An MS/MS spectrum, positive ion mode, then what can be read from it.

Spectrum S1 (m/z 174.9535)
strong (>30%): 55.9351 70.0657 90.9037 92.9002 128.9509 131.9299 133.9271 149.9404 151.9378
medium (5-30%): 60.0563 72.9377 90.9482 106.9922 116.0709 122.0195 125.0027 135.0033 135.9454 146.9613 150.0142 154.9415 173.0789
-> Likely inorganic or metal-containing ion. Confidence 0.80. Observed at 0.6 min.

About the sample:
Acquired on: Q Exactive
Study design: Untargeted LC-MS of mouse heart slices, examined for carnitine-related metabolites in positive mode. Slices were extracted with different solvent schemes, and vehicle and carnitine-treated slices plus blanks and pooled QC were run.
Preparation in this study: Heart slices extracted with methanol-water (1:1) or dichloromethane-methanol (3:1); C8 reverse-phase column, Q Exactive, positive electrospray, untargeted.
Run type: pooled QC
Method: C8 column, positive mode, Q Exactive
Study: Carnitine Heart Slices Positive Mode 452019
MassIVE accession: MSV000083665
